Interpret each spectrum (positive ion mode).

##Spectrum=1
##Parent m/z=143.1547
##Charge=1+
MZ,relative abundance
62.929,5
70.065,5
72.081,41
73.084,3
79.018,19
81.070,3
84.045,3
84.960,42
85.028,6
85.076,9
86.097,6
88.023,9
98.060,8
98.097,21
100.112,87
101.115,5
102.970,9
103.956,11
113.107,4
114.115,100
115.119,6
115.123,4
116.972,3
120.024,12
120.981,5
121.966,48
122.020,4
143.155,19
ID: Likely formula C8H18N2 ([M+H]+, ion C8H19N2+). RT = 4.3 min.
Peak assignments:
70.065: C4H8N+
72.081: C4H10N+
85.076: C4H9N2+
86.097: C5H12N+
98.097: C6H12N+
100.112: C6H14N+
113.107: C6H13N2+
143.155: precursor

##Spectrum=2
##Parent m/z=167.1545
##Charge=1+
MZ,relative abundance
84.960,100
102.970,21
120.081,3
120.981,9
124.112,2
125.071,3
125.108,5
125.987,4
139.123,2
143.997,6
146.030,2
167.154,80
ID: Best ion formula, uncertain: C10H19N2+. This spectrum alone may not be enough to confirm it. Much of the strong signal is not assigned to this ion. RT = 4.4 min

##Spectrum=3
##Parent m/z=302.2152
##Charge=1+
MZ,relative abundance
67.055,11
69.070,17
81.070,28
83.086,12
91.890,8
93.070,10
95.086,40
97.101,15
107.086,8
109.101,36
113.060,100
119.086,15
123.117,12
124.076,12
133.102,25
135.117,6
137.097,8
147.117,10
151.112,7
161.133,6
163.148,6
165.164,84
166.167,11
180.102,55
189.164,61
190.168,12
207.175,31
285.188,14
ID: Best ion formula, uncertain: C16H32NO2S+. A better scan would help confirm this. RT = 4.3 min.
Peak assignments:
67.055: C5H7+
69.070: C5H9+
81.070: C6H9+
83.086: C6H11+
93.070: C7H9+
95.086: C7H11+
97.101: C7H13+
107.086: C8H11+
109.101: C8H13+
113.060: C6H9O2+
119.086: C9H11+
123.117: C9H15+
124.076: C7H10NO+
133.102: C10H13+
135.117: C10H15+
137.097: C9H13O+
147.117: C11H15+
151.112: C10H15O+
161.133: C12H17+
163.148: C12H19+
165.164: C12H21+
189.164: C14H21+
207.175: C14H23O+
285.188: C16H29O2S+

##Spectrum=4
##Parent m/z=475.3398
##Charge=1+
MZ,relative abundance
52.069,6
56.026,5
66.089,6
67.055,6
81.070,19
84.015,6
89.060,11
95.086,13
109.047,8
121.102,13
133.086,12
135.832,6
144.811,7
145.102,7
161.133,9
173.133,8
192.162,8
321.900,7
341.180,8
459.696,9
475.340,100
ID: Tentatively 5b-Cholestane-3a,7a,12a,23R,25-pentol, CC(CC(O)CC(C)(C)O)C1CCC2C3C(O)CC4CC(O)CCC4(C)C3CC(O)C12C or a related isomer (C27H48O5, [M+Na]+). Class: Steroids and steroid derivatives. This ion alone may not settle the call. RT = 4.6 min.
Peak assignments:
67.055: C5H7+
81.070: C6H9+
95.086: C7H11+
121.102: C9H13+
145.102: C11H13+
161.133: C12H17+
173.133: C13H17+
475.340: precursor

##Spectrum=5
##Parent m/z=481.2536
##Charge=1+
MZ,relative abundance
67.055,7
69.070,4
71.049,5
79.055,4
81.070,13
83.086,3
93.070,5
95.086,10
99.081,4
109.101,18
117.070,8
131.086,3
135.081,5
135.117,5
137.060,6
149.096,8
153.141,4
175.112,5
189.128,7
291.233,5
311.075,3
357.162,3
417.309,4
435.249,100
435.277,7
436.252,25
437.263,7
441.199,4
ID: Candidate ion formulas, none certain: C28H37N2O3S+ 0.18. Mass differences fit CH2O2 to 435.249. Low-mass fragments fit 149.096 C10H13O+, 137.060 C8H9O2+, 135.117 C10H15+, 117.070 C9H9+, 109.101 C8H13+, 95.086 C7H11+, 93.070 C7H9+, 81.070 C6H9+, 67.055 C5H7+. RT = 4.7 min

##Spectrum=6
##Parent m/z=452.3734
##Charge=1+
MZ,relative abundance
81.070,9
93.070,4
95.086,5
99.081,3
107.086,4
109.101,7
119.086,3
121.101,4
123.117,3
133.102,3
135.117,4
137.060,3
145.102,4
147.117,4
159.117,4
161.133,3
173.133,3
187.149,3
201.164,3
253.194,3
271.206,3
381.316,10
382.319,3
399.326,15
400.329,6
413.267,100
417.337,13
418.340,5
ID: Best ion formula, uncertain: C27H50NO4+. Much of the strong signal is not assigned to this ion. RT = 4.6 min

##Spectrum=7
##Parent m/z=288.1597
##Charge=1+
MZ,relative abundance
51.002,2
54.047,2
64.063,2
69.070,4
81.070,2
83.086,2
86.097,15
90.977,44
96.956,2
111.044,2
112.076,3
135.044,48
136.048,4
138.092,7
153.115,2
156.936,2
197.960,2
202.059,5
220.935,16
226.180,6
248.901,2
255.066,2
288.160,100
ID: [M+H]+ of C17H21NO3, probably Piperanine, O=C(C=CCCc1ccc2c(c1)OCO2)N1CCCCC1. RT = 4.6 min

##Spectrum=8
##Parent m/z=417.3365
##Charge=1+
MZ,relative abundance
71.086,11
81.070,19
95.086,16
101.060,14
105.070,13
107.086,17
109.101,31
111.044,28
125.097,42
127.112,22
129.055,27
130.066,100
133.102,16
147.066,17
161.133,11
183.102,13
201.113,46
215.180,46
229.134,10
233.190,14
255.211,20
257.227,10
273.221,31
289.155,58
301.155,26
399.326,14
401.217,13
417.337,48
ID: The ion is C27H45O3+. A better scan would help confirm this. RT = 4.6 min.
Possible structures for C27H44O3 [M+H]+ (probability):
9% Tigogenin, CC1CCC2(OC1)OC1CC3C4CCC5CC(O)CCC5(C)C4CCC3(C)C1C2C
7% CC1=C(CCC(C)CO)OC2CC3C4CCC5CC(O)CCC5(C)C4CCC3(C)C12
84% not listed
Peak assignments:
71.086: C5H11+
81.070: C6H9+
95.086: C7H11+
101.060: C5H9O2+
105.070: C8H9+
107.086: C8H11+
109.101: C8H13+
111.044: C6H7O2+
125.097: C8H13O+
127.112: C8H15O+
129.055: C6H9O3+
133.102: C10H13+
161.133: C12H17+
183.102: C10H15O3+
215.180: C16H23+
233.190: C16H25O+
255.211: C19H27+
257.227: C19H29+
273.221: C19H29O+
399.326: C27H43O2+
417.337: precursor

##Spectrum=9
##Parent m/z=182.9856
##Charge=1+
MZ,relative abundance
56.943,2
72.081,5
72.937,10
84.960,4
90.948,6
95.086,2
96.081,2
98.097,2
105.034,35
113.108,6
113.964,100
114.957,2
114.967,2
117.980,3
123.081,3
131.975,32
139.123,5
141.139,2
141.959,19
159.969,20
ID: Reads as inorganic or metal-containing ion. RT = 4.7 min

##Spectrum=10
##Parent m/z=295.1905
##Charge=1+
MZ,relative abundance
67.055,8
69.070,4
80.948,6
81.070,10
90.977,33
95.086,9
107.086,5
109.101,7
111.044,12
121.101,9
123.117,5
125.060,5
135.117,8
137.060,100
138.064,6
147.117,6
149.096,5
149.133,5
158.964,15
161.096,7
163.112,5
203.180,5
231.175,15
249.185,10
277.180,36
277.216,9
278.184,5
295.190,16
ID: Likely formula C17H26O4 ([M+H]+, ion C17H27O4+). RT = 4.4 min.
Peak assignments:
67.055: C5H7+
69.070: C5H9+
81.070: C6H9+
95.086: C7H11+
107.086: C8H11+
109.101: C8H13+
111.044: C6H7O2+
121.101: C9H13+
123.117: C9H15+
125.060: C7H9O2+
135.117: C10H15+
137.060: C8H9O2+
147.117: C11H15+
149.096: C10H13O+
149.133: C11H17+
161.096: C11H13O+
163.112: C11H15O+
203.180: C15H23+
231.175: C16H23O+
249.185: C16H25O2+
277.180: C17H25O3+
295.190: precursor

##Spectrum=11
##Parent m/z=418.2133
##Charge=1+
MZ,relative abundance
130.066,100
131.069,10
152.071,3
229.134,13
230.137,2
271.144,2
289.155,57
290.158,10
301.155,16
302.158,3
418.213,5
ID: Likely formula C25H27N3O3 ([M+H]+, ion C25H28N3O3+). RT = 4.5 min.
Peak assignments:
130.066: C9H8N+
229.134: C14H17N2O+
289.155: C16H21N2O3+
301.155: C17H21N2O3+
418.213: precursor

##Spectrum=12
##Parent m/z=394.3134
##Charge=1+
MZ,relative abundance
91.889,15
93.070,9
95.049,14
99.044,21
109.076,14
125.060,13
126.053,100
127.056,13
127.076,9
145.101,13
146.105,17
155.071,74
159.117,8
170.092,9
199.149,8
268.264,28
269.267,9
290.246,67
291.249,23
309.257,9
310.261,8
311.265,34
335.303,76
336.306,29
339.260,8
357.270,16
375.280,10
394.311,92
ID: Low-mass fragments fit 170.092 C7H12N3O2+, 159.117 C12H15+, 155.071 C8H11O3+, 145.101 C11H13+, 127.076 C7H11O2+, 125.060 C7H9O2+, 109.076 C6H9N2+, 99.044 C5H7O2+, 95.049 C6H7O+, 93.070 C7H9+. RT = 4.7 min

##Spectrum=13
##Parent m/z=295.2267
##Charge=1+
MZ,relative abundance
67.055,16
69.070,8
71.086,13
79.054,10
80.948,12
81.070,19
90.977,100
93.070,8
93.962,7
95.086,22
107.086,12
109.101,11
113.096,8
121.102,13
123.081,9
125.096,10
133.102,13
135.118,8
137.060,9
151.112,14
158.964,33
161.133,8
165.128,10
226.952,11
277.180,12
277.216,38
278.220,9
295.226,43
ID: Likely formula C18H30O3 ([M+H]+, ion C18H31O3+). RT = 4.5 min.
Peak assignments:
67.055: C5H7+
69.070: C5H9+
71.086: C5H11+
79.054: C6H7+
81.070: C6H9+
93.070: C7H9+
95.086: C7H11+
107.086: C8H11+
109.101: C8H13+
113.096: C7H13O+
121.102: C9H13+
123.081: C8H11O+
125.096: C8H13O+
133.102: C10H13+
135.118: C10H15+
137.060: C8H9O2+
151.112: C10H15O+
161.133: C12H17+
165.128: C11H17O+
277.216: C18H29O2+
295.226: precursor

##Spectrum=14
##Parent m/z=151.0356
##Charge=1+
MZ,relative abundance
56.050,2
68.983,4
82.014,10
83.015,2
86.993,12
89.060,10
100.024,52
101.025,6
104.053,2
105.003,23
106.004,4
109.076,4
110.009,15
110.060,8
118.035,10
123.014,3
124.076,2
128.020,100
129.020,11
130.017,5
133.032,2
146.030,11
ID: Reads as magnesium adduct ion (MgC5H7N2O2+). RT = 4.5 min

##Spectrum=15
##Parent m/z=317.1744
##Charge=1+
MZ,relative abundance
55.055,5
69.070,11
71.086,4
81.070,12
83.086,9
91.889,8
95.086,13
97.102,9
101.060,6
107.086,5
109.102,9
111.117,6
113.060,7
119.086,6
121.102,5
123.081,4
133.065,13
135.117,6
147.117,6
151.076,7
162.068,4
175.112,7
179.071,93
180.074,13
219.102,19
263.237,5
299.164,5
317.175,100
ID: Likely formula C19H24O4 ([M+H]+, ion C19H25O4+). RT = 4.6 min.
Peak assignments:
55.055: C4H7+
69.070: C5H9+
71.086: C5H11+
81.070: C6H9+
83.086: C6H11+
95.086: C7H11+
97.102: C7H13+
101.060: C5H9O2+
107.086: C8H11+
109.102: C8H13+
111.117: C8H15+
113.060: C6H9O2+
119.086: C9H11+
121.102: C9H13+
123.081: C8H11O+
133.065: C9H9O+
135.117: C10H15+
147.117: C11H15+
151.076: C9H11O2+
175.112: C12H15O+
179.071: C10H11O3+
219.102: C13H15O3+
299.164: C19H23O3+
317.175: precursor

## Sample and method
Sample origin: Homo sapiens
Instrument: Q Exactive
Study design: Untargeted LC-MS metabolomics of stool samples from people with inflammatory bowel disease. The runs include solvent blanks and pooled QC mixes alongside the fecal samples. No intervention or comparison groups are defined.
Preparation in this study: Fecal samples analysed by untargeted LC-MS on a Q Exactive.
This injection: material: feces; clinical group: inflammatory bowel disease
Data set: IBD Stool Samples Metabolomics
